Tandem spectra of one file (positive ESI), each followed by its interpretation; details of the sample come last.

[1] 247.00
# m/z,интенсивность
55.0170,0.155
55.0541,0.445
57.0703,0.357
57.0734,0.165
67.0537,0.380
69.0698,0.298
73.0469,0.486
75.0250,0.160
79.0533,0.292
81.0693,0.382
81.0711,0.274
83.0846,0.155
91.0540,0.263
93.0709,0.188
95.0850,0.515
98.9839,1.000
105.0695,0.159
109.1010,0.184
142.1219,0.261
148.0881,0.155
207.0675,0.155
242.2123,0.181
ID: Fragments with one fitting formula: 91.0540 C7H7+, 55.0541 C4H7+. Often a marker: 91.0540 (benzyl or tropylium); isomers are possible. RT = 13.0 min

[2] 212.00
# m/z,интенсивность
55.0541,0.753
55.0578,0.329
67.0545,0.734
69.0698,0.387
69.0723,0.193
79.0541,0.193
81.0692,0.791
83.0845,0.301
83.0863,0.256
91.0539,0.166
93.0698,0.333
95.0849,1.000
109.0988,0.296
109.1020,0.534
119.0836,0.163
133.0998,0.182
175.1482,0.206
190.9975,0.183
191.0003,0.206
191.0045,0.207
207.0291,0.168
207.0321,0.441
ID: No confident match or formula. RT = 12.9 min

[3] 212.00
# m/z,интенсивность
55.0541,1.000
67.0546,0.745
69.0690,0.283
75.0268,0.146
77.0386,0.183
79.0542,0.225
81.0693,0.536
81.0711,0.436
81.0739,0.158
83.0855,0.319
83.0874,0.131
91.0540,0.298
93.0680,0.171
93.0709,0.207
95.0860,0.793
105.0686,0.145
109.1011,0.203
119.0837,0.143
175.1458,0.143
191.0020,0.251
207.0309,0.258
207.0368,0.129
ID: Fragments with one fitting formula: 77.0386 C6H5+. RT = 12.9 min

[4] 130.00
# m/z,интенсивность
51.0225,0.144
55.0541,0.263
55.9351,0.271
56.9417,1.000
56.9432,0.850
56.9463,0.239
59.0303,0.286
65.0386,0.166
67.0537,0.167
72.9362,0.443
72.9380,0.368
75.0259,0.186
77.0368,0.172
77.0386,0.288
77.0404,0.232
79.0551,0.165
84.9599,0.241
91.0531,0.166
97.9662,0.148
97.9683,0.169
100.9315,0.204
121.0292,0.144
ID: Unknown. RT = 12.9 min

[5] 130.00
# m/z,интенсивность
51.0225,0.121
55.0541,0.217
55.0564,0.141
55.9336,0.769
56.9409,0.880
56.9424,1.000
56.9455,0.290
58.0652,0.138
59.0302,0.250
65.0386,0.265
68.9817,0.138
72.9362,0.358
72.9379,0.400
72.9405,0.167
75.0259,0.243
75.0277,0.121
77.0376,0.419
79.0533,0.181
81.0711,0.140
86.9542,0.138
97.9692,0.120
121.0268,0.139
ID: No annotation. RT = 12.9 min

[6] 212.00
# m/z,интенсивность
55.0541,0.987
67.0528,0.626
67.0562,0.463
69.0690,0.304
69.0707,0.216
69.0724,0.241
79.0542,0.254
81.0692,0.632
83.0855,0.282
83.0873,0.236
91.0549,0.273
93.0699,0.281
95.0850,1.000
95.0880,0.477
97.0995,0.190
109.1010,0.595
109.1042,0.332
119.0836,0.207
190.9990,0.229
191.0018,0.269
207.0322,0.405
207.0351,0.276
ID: Not annotated. RT = 12.9 min

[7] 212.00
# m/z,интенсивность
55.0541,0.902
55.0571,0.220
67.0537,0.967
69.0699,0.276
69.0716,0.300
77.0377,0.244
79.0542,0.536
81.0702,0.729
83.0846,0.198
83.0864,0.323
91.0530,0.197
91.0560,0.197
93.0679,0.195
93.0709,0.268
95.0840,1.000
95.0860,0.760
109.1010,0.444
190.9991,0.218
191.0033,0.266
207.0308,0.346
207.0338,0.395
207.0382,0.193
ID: No confident match or formula. RT = 12.9 min

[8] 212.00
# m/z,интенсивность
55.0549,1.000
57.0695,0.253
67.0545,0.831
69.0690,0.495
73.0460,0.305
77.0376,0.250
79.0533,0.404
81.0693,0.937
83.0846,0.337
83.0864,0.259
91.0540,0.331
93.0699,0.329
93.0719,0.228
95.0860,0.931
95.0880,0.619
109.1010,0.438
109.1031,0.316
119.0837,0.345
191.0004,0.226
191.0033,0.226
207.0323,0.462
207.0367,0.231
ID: Unknown. RT = 13.0 min

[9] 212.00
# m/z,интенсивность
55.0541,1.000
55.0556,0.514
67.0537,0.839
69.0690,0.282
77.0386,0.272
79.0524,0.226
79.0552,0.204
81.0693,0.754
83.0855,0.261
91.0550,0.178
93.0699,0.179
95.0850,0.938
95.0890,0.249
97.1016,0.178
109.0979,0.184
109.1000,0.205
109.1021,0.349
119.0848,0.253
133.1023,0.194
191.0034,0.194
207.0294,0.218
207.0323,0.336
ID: Fragments with one fitting formula: 77.0386 C6H5+. RT = 12.9 min

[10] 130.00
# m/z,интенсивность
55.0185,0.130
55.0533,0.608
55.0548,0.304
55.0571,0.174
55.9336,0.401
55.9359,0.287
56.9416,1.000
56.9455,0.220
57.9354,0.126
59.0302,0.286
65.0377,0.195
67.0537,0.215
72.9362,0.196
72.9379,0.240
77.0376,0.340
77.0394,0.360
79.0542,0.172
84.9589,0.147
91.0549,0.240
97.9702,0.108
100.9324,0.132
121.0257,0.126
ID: Unassigned. RT = 12.9 min

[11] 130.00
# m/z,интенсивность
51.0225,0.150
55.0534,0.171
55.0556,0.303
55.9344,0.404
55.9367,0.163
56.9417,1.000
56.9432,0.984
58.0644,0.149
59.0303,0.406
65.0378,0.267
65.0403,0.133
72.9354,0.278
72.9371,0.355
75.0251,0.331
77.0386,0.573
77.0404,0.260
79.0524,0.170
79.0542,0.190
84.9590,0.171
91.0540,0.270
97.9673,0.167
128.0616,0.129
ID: No annotation. RT = 12.9 min

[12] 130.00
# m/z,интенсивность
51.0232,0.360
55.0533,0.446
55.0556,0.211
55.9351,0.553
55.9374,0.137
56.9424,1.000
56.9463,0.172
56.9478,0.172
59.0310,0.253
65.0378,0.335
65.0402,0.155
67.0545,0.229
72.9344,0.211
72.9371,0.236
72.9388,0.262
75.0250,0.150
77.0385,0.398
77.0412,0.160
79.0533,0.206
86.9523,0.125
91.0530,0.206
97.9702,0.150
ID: Unknown. RT = 13.0 min

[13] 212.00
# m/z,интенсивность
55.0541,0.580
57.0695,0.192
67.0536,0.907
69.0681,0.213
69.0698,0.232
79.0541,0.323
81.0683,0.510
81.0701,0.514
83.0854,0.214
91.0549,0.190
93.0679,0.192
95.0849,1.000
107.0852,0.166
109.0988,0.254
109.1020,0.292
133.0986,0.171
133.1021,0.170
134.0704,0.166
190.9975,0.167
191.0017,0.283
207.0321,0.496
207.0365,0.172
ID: No annotation. RT = 13.0 min

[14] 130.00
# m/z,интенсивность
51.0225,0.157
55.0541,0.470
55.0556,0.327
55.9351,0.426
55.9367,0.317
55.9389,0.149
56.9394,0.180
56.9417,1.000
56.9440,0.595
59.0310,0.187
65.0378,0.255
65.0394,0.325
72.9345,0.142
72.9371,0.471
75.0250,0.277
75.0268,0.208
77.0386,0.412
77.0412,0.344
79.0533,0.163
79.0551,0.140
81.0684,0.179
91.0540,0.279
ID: Not annotated. RT = 12.9 min

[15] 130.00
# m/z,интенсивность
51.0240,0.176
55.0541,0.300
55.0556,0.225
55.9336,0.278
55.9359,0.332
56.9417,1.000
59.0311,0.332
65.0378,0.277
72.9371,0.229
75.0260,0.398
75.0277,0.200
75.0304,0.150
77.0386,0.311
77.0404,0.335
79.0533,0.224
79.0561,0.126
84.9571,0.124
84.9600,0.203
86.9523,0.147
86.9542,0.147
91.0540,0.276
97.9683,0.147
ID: No annotation. RT = 12.9 min

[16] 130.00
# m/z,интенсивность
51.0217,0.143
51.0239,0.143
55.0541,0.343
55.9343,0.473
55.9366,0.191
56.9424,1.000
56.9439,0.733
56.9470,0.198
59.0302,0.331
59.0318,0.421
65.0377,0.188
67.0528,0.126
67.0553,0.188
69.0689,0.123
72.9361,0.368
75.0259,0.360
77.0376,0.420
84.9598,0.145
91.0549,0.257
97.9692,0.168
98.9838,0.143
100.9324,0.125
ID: Unknown. RT = 13.0 min

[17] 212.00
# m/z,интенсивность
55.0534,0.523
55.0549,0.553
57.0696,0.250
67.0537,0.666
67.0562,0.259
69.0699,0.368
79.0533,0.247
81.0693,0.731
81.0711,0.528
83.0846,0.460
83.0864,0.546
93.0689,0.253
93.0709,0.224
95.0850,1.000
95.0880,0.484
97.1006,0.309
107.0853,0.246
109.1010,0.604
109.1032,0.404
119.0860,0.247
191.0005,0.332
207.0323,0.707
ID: Unknown. RT = 12.9 min

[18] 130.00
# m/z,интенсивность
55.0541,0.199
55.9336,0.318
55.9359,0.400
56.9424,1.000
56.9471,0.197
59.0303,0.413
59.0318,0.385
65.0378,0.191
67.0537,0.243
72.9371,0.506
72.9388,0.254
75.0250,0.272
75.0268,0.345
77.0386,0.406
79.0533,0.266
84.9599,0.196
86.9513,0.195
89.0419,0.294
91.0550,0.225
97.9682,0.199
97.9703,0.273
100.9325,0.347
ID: No annotation. RT = 12.9 min

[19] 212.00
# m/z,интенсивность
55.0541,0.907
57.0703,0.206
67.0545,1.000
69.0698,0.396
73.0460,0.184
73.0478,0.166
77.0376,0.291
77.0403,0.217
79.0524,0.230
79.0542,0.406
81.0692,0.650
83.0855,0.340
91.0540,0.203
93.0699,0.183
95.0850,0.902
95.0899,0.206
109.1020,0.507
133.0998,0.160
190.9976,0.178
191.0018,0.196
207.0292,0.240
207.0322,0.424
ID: Not annotated. RT = 12.9 min

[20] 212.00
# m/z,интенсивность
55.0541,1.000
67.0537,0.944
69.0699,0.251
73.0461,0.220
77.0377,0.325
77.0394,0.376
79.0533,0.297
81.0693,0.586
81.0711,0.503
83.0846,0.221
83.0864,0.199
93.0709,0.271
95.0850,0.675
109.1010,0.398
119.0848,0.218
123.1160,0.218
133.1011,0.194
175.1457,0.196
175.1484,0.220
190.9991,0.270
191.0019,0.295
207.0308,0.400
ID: Unassigned. RT = 12.9 min

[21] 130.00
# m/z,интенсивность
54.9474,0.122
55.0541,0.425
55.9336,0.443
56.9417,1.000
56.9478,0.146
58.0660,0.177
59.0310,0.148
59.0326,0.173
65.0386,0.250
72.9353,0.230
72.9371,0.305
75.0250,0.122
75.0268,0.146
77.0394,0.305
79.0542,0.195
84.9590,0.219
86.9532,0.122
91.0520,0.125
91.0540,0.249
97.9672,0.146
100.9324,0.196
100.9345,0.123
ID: No confident match or formula. RT = 13.0 min

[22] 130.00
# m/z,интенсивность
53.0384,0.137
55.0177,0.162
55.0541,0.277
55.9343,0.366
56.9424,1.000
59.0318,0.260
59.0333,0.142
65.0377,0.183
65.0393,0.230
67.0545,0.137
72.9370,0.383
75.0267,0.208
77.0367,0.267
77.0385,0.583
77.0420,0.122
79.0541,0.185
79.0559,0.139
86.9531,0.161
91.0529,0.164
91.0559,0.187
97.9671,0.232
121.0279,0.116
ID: Unknown. RT = 12.9 min

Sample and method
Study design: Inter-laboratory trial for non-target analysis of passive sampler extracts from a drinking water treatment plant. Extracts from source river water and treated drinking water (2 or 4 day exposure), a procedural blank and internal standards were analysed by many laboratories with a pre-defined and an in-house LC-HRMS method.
Sample: run type: blank; method: in-house method, reversed-phase LC-HRMS
Keywords: Network
Accession: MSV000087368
